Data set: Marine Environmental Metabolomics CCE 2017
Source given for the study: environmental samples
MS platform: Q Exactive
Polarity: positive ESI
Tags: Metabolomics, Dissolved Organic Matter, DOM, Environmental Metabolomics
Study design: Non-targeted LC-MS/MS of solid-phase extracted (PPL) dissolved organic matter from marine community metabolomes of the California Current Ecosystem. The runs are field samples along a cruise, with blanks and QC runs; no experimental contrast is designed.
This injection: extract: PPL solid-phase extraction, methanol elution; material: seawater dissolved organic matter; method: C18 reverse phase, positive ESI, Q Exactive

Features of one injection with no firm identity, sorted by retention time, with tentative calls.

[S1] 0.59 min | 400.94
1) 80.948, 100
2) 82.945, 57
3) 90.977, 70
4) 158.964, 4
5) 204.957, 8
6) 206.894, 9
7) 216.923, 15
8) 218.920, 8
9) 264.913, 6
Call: Reads as inorganic or metal-containing ion. (p = 0.80)

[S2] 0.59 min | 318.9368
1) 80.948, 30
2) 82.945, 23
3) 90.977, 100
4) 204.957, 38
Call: Reads as inorganic or metal-containing ion. (p = 0.80)

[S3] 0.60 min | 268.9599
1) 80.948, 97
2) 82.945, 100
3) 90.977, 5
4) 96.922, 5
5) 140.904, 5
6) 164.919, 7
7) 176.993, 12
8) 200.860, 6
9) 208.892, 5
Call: Reads as inorganic or metal-containing ion. (p = 0.80)

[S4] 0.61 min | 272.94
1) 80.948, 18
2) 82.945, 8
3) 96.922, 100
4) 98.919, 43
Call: Reads as inorganic or metal-containing ion. (p = 0.80)

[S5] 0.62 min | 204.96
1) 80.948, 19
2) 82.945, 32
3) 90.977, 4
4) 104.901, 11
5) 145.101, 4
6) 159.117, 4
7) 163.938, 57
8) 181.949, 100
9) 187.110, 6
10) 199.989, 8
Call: Reads as inorganic or metal-containing ion. (p = 0.80)

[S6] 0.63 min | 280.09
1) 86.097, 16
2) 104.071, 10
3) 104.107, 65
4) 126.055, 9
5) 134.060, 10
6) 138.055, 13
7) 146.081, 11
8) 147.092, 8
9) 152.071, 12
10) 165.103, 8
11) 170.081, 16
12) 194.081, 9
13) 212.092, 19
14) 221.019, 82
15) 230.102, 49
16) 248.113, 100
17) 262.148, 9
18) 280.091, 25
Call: Fragments with one fitting formula: 146.081 C6H12NO3+, 104.071 C4H10NO2+, 86.097 C5H12N+.

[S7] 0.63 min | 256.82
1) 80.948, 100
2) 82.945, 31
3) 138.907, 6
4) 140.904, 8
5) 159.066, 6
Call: Reads as inorganic or metal-containing ion. (p = 0.80)

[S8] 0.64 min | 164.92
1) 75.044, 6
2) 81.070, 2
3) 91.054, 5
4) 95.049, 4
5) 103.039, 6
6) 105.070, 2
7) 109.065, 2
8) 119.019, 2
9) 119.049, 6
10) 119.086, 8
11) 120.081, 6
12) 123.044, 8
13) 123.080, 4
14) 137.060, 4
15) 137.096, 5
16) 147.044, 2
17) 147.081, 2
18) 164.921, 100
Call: Unknown.
